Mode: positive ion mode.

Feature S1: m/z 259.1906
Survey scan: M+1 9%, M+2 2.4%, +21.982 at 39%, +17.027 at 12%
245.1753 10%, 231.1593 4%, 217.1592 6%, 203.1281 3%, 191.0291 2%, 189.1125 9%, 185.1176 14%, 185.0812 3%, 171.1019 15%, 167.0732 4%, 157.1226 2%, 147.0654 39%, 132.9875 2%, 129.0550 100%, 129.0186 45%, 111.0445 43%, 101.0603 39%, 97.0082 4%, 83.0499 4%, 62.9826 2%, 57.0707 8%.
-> Likely formula C14H26O4 ([M+H]+, ion C14H27O4+). Likely class: Fatty Acyls. Retention 1308 s. Energy setting: 27.5.
Ranked candidates for C14H26O4 [M+H]+: Diisobutyl adipate, CC(C)COC(=O)CCCCC(=O)OCC(C)C, p=30% | dibutyladipate, CCCCOC(=O)CCCCC(=O)OCCCC, p=21% | not listed, p=49%
Peak formulas, by exact mass: 245.1753 C13H25O4+ (loss of CH2) | 189.1125 C9H17O4+ (loss of C5H10) | 185.1176 C10H17O3+ (loss of C4H10O) | 171.1019 C9H15O3+ (loss of C5H12O) | 147.0654 C6H11O4+ (loss of C8H16) | 129.0550 C6H9O3+ (loss of C8H18O) | 111.0445 C6H7O2+ (loss of C8H20O2) | 101.0603 C5H9O2+ (loss of C9H18O2) | 57.0707 C4H9+

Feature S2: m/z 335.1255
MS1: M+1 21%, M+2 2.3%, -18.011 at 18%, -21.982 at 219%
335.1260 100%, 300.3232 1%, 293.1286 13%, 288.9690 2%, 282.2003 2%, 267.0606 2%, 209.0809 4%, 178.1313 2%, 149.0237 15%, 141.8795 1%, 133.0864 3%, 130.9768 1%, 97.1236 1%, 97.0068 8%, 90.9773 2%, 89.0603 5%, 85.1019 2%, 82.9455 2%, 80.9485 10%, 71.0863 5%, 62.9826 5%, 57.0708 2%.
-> Ion formula C19H20NaO4+; adduct and structure open. Another ion of the same compound would help confirm this. Retention 1304 s. Energy setting: 27.5.

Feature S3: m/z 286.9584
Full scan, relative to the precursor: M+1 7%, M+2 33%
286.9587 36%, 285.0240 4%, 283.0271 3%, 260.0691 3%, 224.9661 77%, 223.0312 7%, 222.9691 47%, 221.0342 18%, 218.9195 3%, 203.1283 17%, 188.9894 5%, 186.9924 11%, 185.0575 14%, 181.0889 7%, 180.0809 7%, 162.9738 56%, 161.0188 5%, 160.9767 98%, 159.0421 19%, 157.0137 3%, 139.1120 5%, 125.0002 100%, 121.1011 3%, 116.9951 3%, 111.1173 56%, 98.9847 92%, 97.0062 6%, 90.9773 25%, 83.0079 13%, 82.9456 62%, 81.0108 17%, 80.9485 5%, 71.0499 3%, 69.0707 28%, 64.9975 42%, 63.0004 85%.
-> [M+H]+ of C6H12Cl3O4P: Tris(2-chloroethyl) phosphate, O=P(OCCCl)(OCCCl)OCCCl. What was isolated is the M+2 isotope of that ion. Retention 1305 s. Energy setting: 27.5.

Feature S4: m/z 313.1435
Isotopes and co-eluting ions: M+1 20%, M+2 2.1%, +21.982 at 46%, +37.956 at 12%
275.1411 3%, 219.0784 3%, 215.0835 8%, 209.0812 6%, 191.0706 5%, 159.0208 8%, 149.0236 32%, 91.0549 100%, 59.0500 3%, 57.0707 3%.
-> [M+H]+ of C19H20O4; probably Benzyl butyl phthalate, CCCCOC(=O)c1ccccc1C(=O)OCc1ccccc1 or a near isomer. Likely class: Benzene and substituted derivatives. Retention 1309 s. Energy setting: 27.5.
Ranked candidates for C19H20O4 [M+H]+: Benzyl butyl phthalate, CCCCOC(=O)c1ccccc1C(=O)OCc1ccccc1, p=83% | not listed, p=17%
Peak formulas, by exact mass: 209.0812 C11H13O4+ (loss of C8H8) | 191.0706 C11H11O3+ (loss of C8H10O) | 149.0236 C8H5O3+ (loss of C11H16O) | 91.0549 C7H7+

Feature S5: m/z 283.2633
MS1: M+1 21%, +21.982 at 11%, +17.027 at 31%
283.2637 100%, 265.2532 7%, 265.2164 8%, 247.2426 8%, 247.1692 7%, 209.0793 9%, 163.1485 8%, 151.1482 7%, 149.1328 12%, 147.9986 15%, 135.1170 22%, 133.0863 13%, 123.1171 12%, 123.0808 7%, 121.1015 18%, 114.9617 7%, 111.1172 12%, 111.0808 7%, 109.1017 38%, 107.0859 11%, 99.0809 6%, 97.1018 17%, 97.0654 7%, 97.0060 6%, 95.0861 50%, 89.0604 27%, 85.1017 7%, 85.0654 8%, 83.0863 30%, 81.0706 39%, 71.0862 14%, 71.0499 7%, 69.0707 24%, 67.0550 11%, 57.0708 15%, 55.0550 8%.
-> Likely formula C18H34O2 ([M+H]+, ion C18H35O2+). Retention 1307 s. Energy setting: 27.5.
Peak formulas, by exact mass: 283.2637 precursor | 265.2532 C18H33O+ (loss of H2O) | 247.2426 C18H31+ (loss of 2 H2O) | 151.1482 C11H19+ (loss of C7H16O2) | 149.1328 C11H17+ (loss of C7H18O2) | 135.1170 C10H15+ (loss of C8H20O2) | 123.1171 C9H15+ (loss of C9H20O2) | 123.0808 C8H11O+ (loss of C10H24O) | 121.1015 C9H13+ (loss of C9H22O2) | 111.1172 C8H15+ (loss of C10H20O2) | 111.0808 C7H11O+ (loss of C11H24O) | 109.1017 C8H13+ (loss of C10H22O2) | 107.0859 C8H11+ (loss of C10H24O2) | 99.0809 C6H11O+ (loss of C12H24O) | 97.1018 C7H13+ (loss of C11H22O2) | 97.0654 C6H9O+ (loss of C12H26O) | 95.0861 C7H11+ (loss of C11H24O2) | 85.1017 C6H13+ (loss of C12H22O2) | 85.0654 C5H9O+ (loss of C13H26O) | 83.0863 C6H11+ | 81.0706 C6H9+ | 71.0862 C5H11+ | 71.0499 C4H7O+ | 69.0707 C5H9+ | 67.0550 C5H7+ | 57.0708 C4H9+ | 55.0550 C4H7+

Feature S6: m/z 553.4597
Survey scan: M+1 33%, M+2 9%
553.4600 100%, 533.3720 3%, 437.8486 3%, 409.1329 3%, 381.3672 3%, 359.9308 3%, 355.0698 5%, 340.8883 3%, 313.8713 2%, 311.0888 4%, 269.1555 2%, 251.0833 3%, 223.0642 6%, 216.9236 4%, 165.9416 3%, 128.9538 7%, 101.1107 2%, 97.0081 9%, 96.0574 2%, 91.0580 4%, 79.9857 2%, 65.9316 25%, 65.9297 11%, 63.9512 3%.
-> Ion formula C35H62NaO3+; adduct and structure open. Another ion of the same compound would help confirm this. Retention 1308 s. Energy setting: 27.5.

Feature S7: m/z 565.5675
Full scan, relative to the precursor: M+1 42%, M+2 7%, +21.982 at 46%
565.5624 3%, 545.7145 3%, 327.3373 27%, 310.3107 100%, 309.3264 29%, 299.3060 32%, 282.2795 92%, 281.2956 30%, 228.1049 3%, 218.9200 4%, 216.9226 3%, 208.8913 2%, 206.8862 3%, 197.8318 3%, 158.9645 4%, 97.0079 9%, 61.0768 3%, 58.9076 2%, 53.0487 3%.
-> [M+H]+ of C36H72N2O2; probably N-[2-(hexadecanoylamino)ethyl]octadecanamide, CCCCCCCCCCCCCCCCCC(=O)NCCNC(=O)CCCCCCCCCCCCCCC or a near isomer. Likely class: Fatty Acyls. Retention 1305 s. Energy setting: 27.5.
Ranked candidates for C36H72N2O2 [M+H]+: N-[2-(hexadecanoylamino)ethyl]octadecanamide, CCCCCCCCCCCCCCCCCC(=O)NCCNC(=O)CCCCCCCCCCCCCCC, p=73% | not listed, p=27%
Peak formulas, by exact mass: 565.5624 precursor | 327.3373 C20H43N2O+ | 310.3107 C20H40NO+ | 309.3264 C20H41N2+ | 299.3060 C18H39N2O+ | 282.2795 C18H36NO+ | 281.2956 C18H37N2+

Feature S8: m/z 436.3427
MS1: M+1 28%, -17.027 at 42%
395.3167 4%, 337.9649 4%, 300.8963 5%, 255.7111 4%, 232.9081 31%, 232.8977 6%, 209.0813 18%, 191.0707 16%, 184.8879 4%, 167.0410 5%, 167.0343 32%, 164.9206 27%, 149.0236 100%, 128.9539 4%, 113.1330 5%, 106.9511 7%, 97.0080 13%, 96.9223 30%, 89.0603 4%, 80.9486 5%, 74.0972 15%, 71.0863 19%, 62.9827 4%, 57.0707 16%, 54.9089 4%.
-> [M+NH4]+ of C26H42O4; a weak lead is Diisononyl phthalate, CC(C)CCCCCCOC(=O)c1ccccc1C(=O)OCCCCCCC(C)C or something close to it. Likely class: Benzene and substituted derivatives. Retention 1305 s. Energy setting: 27.5.
Ranked candidates for C26H42O4 [M+NH4]+: Diisononyl phthalate, CC(C)CCCCCCOC(=O)c1ccccc1C(=O)OCCCCCCC(C)C, p=26% | 3-O-pentadecyl 1-O-propyl benzene-1,3-dicarboxylate, CCCCCCCCCCCCCCCOC(=O)c1cccc(C(=O)OCCC)c1, p=3% | Dinonyl phthalate, CCCCCCCCCOC(=O)c1ccccc1C(=O)OCCCCCCCCC, p=3% | Octyl decyl phthalate, CCCCCCCCCCOC(=O)c1ccccc1C(=O)OCCCCCCCC, p=3% | not listed, p=65%
Peak formulas, by exact mass: 209.0813 C11H13O4+ | 191.0707 C11H11O3+ | 167.0343 C8H7O4+ | 149.0236 C8H5O3+ | 113.1330 C8H17+ | 71.0863 C5H11+ | 57.0707 C4H9+

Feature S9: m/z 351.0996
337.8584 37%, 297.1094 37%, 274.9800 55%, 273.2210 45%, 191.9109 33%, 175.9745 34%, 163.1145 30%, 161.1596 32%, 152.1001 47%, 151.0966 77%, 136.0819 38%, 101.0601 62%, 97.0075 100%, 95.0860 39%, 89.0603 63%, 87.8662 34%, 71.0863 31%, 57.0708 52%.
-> Ion formula C19H20KO4+; adduct and structure open. Another ion of the same compound would help confirm this. The spectrum may be mixed. Retention 1306 s. Energy setting: 27.5.

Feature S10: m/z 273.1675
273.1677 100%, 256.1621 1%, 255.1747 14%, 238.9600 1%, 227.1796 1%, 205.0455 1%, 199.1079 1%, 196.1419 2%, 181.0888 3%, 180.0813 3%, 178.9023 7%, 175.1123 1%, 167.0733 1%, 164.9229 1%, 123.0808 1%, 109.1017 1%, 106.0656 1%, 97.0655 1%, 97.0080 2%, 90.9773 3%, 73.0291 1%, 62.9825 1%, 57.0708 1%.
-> Ion formula C12H26NaO5+; adduct and structure open. Another ion of the same compound would help confirm this. The spectrum may be mixed. Retention 1307 s. Energy setting: 27.5.

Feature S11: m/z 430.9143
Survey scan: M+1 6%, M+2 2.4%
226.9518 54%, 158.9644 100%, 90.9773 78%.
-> Reads as salt cluster ion (C6H6O12Na7+). Retention 1304 s. Energy setting: 27.5.

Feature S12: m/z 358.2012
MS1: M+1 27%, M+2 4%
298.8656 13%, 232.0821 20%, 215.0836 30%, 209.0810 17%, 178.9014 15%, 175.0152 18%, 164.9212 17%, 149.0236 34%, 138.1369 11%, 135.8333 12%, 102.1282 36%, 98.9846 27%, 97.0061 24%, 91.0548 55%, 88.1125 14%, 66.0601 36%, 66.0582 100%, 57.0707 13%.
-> Best ion formula, uncertain: C21H28NO4+. A better scan would help confirm this. Some main peaks are unassigned, so the spectrum may be mixed. Retention 1308 s. Energy setting: 27.5.

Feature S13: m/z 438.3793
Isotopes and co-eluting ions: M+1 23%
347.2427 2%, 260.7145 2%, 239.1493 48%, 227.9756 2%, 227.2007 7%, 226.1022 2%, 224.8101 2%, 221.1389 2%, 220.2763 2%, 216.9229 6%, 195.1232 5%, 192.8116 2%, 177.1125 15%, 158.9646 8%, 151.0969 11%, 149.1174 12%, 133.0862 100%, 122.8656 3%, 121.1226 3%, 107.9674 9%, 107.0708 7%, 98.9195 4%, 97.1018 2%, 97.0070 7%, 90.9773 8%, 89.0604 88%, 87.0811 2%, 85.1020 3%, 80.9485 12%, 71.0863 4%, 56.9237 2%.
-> Likely formula C23H48O6 ([M+NH4]+, ion C23H52NO6+). Likely class: Organooxygen compounds. Retention 1307 s. Energy setting: 27.5.
Ranked candidates for C23H48O6 [M+NH4]+: 2-[2-[2-[2-(2-tridecoxyethoxy)ethoxy]ethoxy]ethoxy]ethanol, CCCCCCCCCCCCCOCCOCCOCCOCCOCCO, p=13% | CCCCCCCCCCCC(C)OCCOCCOCCOCCOCCO (in silico), p=8% | CCCCCCCC(CCCCC)OCCOCCOCCOCCOCCO, p=3% | not listed, p=76%
Peak formulas, by exact mass: 239.1493 C10H23O6+ (loss of C13H29N) | 227.2007 C14H27O2+ | 195.1232 C8H19O5+ | 151.0969 C6H15O4+ | 149.1174 C7H17O3+ | 107.0708 C4H11O3+

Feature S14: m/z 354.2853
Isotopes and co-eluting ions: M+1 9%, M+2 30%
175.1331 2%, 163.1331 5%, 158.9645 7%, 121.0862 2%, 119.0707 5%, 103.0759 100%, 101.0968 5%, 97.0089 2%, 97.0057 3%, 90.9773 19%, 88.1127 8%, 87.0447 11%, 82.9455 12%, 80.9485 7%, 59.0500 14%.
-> Tentatively CCCCOCCOCCOCOCCOCCOCCCC (C17H36O6, [M+NH4]+). Retention 1309 s. Energy setting: 27.5.
Ranked candidates for C17H36O6 [M+NH4]+: CCCCOCCOCCOCOCCOCCOCCCC, p=61% | not listed, p=39%
Peak formulas, by exact mass: 163.1331 C8H19O3+ (loss of C9H21NO3) | 119.0707 C5H11O3+ | 103.0759 C5H11O2+ | 101.0968 C6H13O+ | 87.0447 C4H7O2+ | 59.0500 C3H7O+

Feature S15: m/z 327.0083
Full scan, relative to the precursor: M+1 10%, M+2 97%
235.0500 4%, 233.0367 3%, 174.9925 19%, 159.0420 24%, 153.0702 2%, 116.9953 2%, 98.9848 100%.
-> Best ion formula, uncertain: C9H19Cl3O4P+. Retention 1304 s. Energy setting: 27.5.

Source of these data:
Source: Homo sapiens
Mass spectrometer: Thermo Q Exactive Orbitrap
Sample: time: day 12; strain: TERT-hWA; treatment: adipogenic differentiation cocktail; method: ACN phase; reversed phase C18; positive mode; material: Adipocyte spheroids; extract: ACN phase
Data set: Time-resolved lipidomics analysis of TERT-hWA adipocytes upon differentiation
